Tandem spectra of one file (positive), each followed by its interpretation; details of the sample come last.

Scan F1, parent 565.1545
strong [> 30 %] | 177.055 [C10H9O3+], 283.059 [C16H11O5+], 313.070 [C17H13O6+], 433.114 [C21H21O10+], 565.154 [precursor]
medium [5–30 %] | 129.019 [C5H5O4+], 145.029 [C9H5O2+], 178.056, 229.086 [C14H13O3+], 245.030, 271.061 [C15H11O5+], 284.067 [C16H12O5+•], 291.037, 295.061 [C17H11O5+], 309.080, 314.075, 323.087, 325.105, 337.071 [C19H13O6+], 349.076 [C13H17O11+], 353.104, 361.073, 367.081 [C20H15O7+], 379.082, 397.095, 415.103 [C21H19O9+], 416.106, 434.116
[M+H]+ of C26H28O14; a weak lead is O=c1cc(-c2ccc(O)cc2)oc2c(C3OC(CO)C(O)C(O)C3OC3OC(CO)C(O)C3O)c(O)cc(O)c12 or something close to it. (p = 0.52). Eluted at 1.7 min.
Possible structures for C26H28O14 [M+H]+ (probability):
10% Isovitexin 2''-O-arabinoside, O=c1cc(-c2ccc(O)cc2)oc2cc(O)c(C3OC(CO)C(O)C(O)C3OC3OCC(O)C(O)C3O)c(O)c12
6% O=c1cc(-c2ccc(O)cc2)oc2c(C3OC(CO)C(O)C(O)C3OC3OCC(O)C(O)C3O)c(O)cc(O)c12
4% O=c1cc(-c2ccc(O)cc2)oc2c(C3OC(CO)C(O)C(O)C3OC3OC(CO)C(O)C3O)c(O)cc(O)c12
80% something else

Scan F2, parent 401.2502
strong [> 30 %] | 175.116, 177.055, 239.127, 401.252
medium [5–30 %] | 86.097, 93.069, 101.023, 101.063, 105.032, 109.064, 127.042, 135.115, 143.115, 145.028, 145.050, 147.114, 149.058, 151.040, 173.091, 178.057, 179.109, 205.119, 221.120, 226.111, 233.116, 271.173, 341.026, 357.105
Small ions: 145.050 C6H9O4+, 101.023 C4H5O3+, 93.069 C7H9+, 86.097 C5H12N+. Often a marker: 86.097 (leucine or isoleucine immonium); isomers are possible. No formula scored well. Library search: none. Eluted at 1.4 min.

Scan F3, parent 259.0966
strong [> 30 %] | 229.050 [C13H9O4+], 259.097 [precursor]
medium [5–30 %] | 189.055 [C11H9O3+], 201.054 [C12H9O3+], 205.048, 217.049 [C12H9O4+], 227.070 [C14H11O3+]
weak [≤ 5 %] | 147.043, 155.083, 171.080 [C12H11O+], 173.059 [C11H9O2+], 198.072, 202.025, 202.060, 202.087, 203.032, 203.073, 213.057, 214.059, 216.079, 217.087, 228.077, 229.084, 230.053, 241.085, 243.067, 243.102, 244.071
C15H15O4+; most likely C15H14O4 as [M+H]+. No structure assigned. Likely class: Coumarins and derivatives. (p = 0.90). Eluted at 1.6 min.
Possible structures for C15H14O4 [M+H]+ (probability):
24% Xanthoxyletin, COc1c2c(cc3oc(=O)ccc13)OC(C)(C)C=C2
7% 5-Methoxyseselin, COc1cc2c(c3oc(=O)ccc13)C=CC(C)(C)O2
69% something else

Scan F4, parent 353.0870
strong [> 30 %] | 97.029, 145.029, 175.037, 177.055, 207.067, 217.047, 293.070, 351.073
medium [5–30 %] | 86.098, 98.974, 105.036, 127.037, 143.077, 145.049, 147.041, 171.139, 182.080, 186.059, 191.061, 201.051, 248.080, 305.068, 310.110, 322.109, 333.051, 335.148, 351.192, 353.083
Losses from the precursor: C6H8O6 to 177.055. Small ions: 97.029 C5H5O2+. No formula scored well. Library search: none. Eluted at 1.8 min.

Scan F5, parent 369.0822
strong [> 30 %] | 177.055 [C10H9O3+]
medium [5–30 %] | 117.033 [C8H5O+], 145.028 [C9H5O2+], 147.045 [C9H7O2+], 178.059, 369.082 [precursor]
weak [≤ 5 %] | 149.060 [C9H9O2+], 163.041, 354.289
Best ion formula, uncertain: C16H17O10+. This ion alone may not settle the call. (p = 0.85). Eluted at 1.5 min.

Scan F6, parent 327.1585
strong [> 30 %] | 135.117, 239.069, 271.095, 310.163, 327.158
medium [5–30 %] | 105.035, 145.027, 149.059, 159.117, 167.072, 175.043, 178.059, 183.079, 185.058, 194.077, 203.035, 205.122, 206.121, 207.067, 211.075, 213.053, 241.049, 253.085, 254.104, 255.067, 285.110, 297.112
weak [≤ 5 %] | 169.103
Best ion formula, uncertain: C20H23O4+. Eluted at 1.8 min.

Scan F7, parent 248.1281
strong [> 30 %] | 177.055 [C10H9O3+], 248.128 [precursor]
medium [5–30 %] | 145.029 [C9H5O2+], 178.058
weak [≤ 5 %] | 85.029, 117.034 [C8H5O+], 134.079, 149.058, 163.040, 203.070 [C12H11O3+], 203.115, 217.049
Ion formula C14H18NO3+; adduct and structure open. This scan alone may not settle the call. (p = 0.93). Eluted at 1.5 min.

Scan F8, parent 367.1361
strong [> 30 %] | 263.126 [C13H20NaO4+], 367.138 [precursor]
medium [5–30 %] | 147.044 [C9H7O2+], 175.039 [C10H7O3+], 177.053 [C8H10NaO3+], 207.065 [C11H11O4+], 264.130, 305.138, 348.273
weak [≤ 5 %] | 79.053 [C6H7+], 81.036, 85.028 [C4H5O2+], 91.053, 127.000 [C3H4NaO4+], 145.028 [C9H5O2+], 145.100 [C11H13+], 148.049, 149.059, 208.072, 281.132, 294.239, 312.250, 322.104, 330.265, 347.261, 349.275, 365.126, 365.273
Best ion formula, uncertain: C16H24NaO8+. This scan alone may not settle the call. (p = 0.82). Eluted at 1.8 min.

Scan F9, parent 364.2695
strong [> 30 %] | 346.260 [C18H36NO5+]
medium [5–30 %] | 328.250, 347.262, 364.269 [precursor]
weak [≤ 5 %] | 81.068, 119.087, 177.057, 310.234, 344.250
C18H38NO6+; most likely C18H37NO6 as [M+H]+. No structure assigned. This scan alone may not settle the call. (p = 0.72). Eluted at 1.6 min.

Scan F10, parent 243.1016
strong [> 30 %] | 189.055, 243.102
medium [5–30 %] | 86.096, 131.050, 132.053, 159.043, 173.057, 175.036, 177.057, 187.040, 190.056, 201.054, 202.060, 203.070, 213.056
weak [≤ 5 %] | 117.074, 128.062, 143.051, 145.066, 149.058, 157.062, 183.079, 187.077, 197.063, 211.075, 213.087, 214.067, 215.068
Losses from the precursor: C3H6 to 201.054, C4H8 to 187.040. Small ions: 86.096 C5H12N+. Often a marker: 86.096 (leucine or isoleucine immonium); isomers are possible. No formula scored well. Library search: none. Eluted at 1.6 min.

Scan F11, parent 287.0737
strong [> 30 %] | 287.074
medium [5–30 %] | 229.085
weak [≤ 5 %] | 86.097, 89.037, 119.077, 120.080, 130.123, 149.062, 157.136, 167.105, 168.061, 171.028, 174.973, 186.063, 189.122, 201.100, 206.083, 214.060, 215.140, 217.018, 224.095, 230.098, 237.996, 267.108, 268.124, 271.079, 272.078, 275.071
Small ions: 86.097 C5H12N+. Often a marker: 86.097 (leucine or isoleucine immonium); isomers are possible. No formula scored well. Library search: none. Eluted at 1.7 min.

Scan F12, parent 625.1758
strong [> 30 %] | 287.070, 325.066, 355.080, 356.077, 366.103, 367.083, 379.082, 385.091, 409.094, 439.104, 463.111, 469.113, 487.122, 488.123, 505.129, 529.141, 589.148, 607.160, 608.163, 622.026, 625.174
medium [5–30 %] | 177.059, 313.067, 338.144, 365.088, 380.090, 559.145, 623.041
Ion formula C28H33O16+; adduct and structure open. This scan alone may not settle the call. Eluted at 1.7 min.

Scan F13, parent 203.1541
strong [> 30 %] | 144.081 [C10H10N+], 203.155 [precursor]
medium [5–30 %] | 143.073, 145.084, 192.034
weak [≤ 5 %] | 147.045
Ion formula C13H19N2+; adduct and structure open. This scan alone may not settle the call. (p = 0.97). Eluted at 1.5 min.

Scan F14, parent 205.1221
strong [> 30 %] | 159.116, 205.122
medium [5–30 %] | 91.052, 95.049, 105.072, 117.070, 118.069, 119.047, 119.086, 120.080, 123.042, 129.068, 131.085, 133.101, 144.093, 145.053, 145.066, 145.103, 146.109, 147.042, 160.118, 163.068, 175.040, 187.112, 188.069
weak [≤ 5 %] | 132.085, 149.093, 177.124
Losses from the precursor: H2O to 187.112, CH2O2 to 159.116. Tentative formulas, best first: C13H17O2+ (41% of fragment height). If C13H17O2+: fragments: 187.112 C13H15O+, 159.116 C12H15+, 133.101 C10H13+, 131.085 C10H11+, 119.086 C9H11+, 117.070 C9H9+, 95.049 C6H7O+. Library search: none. Eluted at 1.8 min.

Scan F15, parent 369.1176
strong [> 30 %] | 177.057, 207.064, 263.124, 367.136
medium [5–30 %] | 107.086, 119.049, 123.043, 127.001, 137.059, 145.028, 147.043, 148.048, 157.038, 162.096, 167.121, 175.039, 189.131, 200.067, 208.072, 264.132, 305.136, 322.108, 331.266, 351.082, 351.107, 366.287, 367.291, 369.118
Best ion formula, uncertain: C17H21O9+. Eluted at 1.8 min.

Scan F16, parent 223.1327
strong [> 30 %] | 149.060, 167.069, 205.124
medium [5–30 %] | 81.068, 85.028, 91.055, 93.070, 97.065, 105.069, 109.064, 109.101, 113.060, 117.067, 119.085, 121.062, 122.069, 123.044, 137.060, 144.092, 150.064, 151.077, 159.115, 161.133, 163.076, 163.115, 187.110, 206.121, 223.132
Ion formula C13H19O3+; adduct and structure open. This scan alone may not settle the call. Eluted at 1.8 min.

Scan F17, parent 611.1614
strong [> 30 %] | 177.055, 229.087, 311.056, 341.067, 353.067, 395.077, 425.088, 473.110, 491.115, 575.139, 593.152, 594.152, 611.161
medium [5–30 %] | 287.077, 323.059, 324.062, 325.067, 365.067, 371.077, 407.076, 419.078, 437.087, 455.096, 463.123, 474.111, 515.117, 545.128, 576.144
Ion formula C27H31O16+; adduct and structure open. Eluted at 1.6 min.

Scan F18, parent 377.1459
strong [> 30 %] | 243.087 [C12H11N4O2+], 377.145 [precursor]
medium [5–30 %] | 116.071 [C5H10NO2+], 170.071 [C10H8N3+], 172.088 [C12H12O+•], 198.066 [C11H8N3O+], 199.058 [C7H9N3O4+•], 216.073 [C8H12N2O5+•], 244.087 [C16H10N3+], 359.134 [C17H19N4O5+]
weak [≤ 5 %] | 81.033 [C5H5O+], 87.008 [C3H3O3+], 105.031, 120.087, 159.093, 177.053, 179.062, 185.074, 191.096, 208.071 [C9H10N3O3+], 257.083 [C16H9N4+], 257.117, 259.095, 275.071, 335.108, 341.124 [C17H17N4O4+], 358.226, 375.122
Tentatively Riboflavin, Cc1cc2nc3c(=O)[nH]c(=O)nc-3n(CC(O)C(O)C(O)CO)c2cc1C (C17H20N4O6, [M+H]+). Likely class: Pteridines and derivatives. (p = 0.59). Eluted at 1.8 min.
Possible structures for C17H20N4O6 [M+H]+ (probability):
59% Riboflavin, Cc1cc2nc3c(=O)[nH]c(=O)nc-3n(CC(O)C(O)C(O)CO)c2cc1C
8% Cc1cc2nc3[nH]c(=O)n(CC(O)C(O)C(O)CO)c(=O)c3nc2cc1C
7% Cc1cccc2c1nc1c(=O)n(C)c(=O)nc-1n2CC(O)C(O)C(O)CO
6% Cc1cc(CC(O)C(O)C(O)CO)c2nc3[nH]c(=O)[nH]c(=O)c3nc2c1C
6% Cc1cc2nc3c(=O)[nH]c(=O)[nH]c3nc2cc1CCC(O)C(O)C(O)CO
14% something else

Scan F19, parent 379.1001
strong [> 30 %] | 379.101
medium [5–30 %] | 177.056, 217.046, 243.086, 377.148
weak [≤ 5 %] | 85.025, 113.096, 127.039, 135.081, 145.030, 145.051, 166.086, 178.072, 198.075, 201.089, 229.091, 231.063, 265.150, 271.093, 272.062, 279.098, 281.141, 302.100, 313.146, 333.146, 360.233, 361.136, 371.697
C16H20NaO9+; most likely C16H20O9 as [M+Na]+. No structure assigned. Eluted at 1.7 min.

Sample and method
Organism: Citrus sinensis
MS platform: maXis 4G
Preparation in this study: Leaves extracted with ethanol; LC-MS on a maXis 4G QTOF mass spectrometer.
Material: leaf
Method: maXis 4G LC-MS
Extract: ethanol
Dataset: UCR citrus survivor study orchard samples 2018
